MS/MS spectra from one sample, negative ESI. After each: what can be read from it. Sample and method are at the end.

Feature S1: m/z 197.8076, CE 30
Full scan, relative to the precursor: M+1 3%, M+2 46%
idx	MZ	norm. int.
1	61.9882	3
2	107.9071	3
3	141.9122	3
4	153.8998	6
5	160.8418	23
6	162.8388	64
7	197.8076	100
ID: Likely inorganic or metal-containing ion. A better scan would help confirm this. tR 160 s.

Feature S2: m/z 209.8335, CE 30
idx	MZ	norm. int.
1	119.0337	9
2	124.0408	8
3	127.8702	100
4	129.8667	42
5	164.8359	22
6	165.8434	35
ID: Likely inorganic or metal-containing ion. tR 160 s.

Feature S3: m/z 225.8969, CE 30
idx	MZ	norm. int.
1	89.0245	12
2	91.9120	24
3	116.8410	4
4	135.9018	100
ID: Likely inorganic or metal-containing ion. tR 159 s.

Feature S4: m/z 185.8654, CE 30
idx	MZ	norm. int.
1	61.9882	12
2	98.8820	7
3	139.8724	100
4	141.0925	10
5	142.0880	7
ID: Likely inorganic or metal-containing ion. tR 161 s.

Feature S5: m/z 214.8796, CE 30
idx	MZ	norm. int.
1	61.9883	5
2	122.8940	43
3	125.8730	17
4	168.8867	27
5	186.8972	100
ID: Likely inorganic or metal-containing ion. tR 159 s.

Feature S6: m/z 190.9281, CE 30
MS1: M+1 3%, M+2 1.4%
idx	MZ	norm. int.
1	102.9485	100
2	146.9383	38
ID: Likely inorganic or metal-containing ion. tR 160 s.

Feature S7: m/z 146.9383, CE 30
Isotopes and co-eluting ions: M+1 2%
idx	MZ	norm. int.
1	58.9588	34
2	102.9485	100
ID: Likely iron adduct ion: FeC2H3O4-. tR 162 s.

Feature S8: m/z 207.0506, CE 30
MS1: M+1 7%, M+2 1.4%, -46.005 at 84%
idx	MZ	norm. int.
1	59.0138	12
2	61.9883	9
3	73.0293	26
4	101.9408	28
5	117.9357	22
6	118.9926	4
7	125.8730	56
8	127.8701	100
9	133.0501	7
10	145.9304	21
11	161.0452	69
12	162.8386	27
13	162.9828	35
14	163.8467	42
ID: The ion is C7H11O7-. Much of the strong signal is not assigned to this ion. tR 161 s.

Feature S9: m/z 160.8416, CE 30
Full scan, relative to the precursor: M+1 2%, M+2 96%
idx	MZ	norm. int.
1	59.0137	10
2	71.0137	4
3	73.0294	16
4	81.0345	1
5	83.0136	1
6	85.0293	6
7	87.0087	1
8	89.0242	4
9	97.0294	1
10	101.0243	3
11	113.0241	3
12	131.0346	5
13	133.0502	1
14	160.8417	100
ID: Unknown. tR 162 s.

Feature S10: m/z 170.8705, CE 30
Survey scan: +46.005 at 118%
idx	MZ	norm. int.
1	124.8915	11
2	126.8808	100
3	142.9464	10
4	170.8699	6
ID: Likely inorganic or metal-containing ion. tR 160 s.

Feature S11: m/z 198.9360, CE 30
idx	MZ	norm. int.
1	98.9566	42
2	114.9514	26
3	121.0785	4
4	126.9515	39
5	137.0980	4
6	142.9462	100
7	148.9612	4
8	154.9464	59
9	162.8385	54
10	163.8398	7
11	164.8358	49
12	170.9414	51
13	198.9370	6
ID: Likely inorganic or metal-containing ion. tR 159 s.

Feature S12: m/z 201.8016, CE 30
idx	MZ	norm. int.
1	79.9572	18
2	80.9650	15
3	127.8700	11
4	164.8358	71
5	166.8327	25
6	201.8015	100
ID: Likely inorganic or metal-containing ion. tR 162 s.

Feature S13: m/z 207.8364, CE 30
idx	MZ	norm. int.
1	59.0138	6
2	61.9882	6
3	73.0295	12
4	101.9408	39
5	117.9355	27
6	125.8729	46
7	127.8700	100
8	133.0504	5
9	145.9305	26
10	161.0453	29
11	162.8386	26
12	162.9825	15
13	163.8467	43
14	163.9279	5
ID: Likely inorganic or metal-containing ion. The spectrum may be mixed. tR 162 s.

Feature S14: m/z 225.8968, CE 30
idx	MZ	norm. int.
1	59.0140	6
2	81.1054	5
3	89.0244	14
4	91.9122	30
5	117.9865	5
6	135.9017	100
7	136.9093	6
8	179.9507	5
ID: Likely inorganic or metal-containing ion. tR 163 s.

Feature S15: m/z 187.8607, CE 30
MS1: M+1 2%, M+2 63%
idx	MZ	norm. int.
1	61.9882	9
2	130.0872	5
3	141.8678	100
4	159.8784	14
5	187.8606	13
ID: Likely inorganic or metal-containing ion. tR 160 s.

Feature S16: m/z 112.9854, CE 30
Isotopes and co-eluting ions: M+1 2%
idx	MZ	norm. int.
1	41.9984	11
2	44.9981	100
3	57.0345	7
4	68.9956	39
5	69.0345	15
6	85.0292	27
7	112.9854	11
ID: C2F3O2-; most likely C2HF3O2 as [M-H]-. No structure assigned. Much of the strong signal is not assigned to this ion. tR 159 s.

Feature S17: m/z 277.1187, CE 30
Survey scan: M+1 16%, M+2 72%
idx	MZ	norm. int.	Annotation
1	107.0501	37	C7H7O- (C7H10N2O3 lost)
2	108.1047	13
3	114.0559	45	C5H8NO2- (C9H9NO2 lost)
4	130.0513	25	C5H8NO3- (C9H9NO lost)
5	162.8383	15
6	171.0776	30	C7H11N2O3- (C7H6O lost)
7	277.1183	100	precursor
ID: [M-H]- of C14H18N2O4; probably tyrosyl-proline, NC(Cc1ccc(O)cc1)C(=O)N1CCCC1C(=O)O or a near isomer. tR 162 s.
Chance of each structure for C14H18N2O4 [M-H]-: tyrosyl-proline, NC(Cc1ccc(O)cc1)C(=O)N1CCCC1C(=O)O (0.86); not listed (0.14)

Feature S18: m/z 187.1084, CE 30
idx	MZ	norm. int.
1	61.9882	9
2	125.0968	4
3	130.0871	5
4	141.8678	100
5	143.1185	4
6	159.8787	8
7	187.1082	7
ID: The ion is C8H15N2O3-. Much of the strong signal is not assigned to this ion. The spectrum may be mixed. tR 161 s.

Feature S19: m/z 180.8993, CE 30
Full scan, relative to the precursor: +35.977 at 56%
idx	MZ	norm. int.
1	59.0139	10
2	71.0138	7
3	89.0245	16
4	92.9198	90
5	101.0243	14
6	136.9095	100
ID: Likely inorganic or metal-containing ion. tR 159 s.

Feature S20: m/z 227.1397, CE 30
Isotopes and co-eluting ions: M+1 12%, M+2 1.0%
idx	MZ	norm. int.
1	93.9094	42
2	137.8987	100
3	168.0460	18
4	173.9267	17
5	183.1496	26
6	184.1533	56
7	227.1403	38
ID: The ion is C11H19N2O3-. A better scan would help confirm this. Much of the strong signal is not assigned to this ion. tR 159 s.

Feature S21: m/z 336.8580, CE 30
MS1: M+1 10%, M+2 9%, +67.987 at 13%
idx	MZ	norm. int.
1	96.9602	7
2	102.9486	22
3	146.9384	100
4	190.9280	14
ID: Likely inorganic or metal-containing ion. tR 163 s.

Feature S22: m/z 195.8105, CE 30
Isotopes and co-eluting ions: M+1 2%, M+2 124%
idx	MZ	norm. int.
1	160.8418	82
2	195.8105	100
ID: Likely inorganic or metal-containing ion. tR 162 s.

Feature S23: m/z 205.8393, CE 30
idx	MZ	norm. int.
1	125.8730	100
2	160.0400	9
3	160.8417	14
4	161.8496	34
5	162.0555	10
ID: Likely inorganic or metal-containing ion. tR 161 s.

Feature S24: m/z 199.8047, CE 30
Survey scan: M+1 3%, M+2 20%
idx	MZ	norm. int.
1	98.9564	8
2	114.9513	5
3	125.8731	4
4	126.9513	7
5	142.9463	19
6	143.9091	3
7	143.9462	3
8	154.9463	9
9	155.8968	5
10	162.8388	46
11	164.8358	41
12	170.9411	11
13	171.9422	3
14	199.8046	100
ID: Likely inorganic or metal-containing ion. tR 159 s.

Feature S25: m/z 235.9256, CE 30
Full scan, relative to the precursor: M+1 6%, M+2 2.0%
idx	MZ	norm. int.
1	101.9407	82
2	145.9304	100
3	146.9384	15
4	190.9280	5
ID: Likely inorganic or metal-containing ion. tR 161 s.

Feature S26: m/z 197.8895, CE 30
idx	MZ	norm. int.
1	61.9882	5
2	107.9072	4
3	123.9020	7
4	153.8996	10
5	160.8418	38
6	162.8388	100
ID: Likely inorganic or metal-containing ion. The spectrum may be mixed. tR 159 s.

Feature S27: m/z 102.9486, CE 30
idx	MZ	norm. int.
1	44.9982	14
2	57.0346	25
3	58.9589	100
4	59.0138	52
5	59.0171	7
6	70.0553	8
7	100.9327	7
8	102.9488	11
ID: Losses from the precursor: CO2 to 58.9589. The spectrum may be mixed. tR 159 s.

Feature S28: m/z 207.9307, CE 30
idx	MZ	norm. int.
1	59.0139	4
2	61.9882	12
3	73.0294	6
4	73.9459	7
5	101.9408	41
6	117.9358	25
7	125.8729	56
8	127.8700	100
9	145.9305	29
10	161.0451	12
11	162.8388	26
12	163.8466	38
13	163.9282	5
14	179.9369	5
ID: Likely inorganic or metal-containing ion. The spectrum may be mixed. tR 162 s.

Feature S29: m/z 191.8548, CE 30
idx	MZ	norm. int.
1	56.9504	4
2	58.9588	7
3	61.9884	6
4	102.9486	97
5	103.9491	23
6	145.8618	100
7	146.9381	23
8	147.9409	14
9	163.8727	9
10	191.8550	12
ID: Likely inorganic or metal-containing ion. tR 163 s.

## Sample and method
Source: Mus musculus
Acquired on: Thermo Orbitrap Exploris 120
Preparation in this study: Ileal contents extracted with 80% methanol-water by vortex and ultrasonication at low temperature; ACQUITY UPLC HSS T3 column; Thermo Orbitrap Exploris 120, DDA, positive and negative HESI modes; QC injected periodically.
Sample metadata: dose: 24 mg/kg; extract: 80% methanol-water; material: ileal contents; time: 8 weeks; strain: C57BL/6J; treatment: sodium fluoride (gavage)
Title: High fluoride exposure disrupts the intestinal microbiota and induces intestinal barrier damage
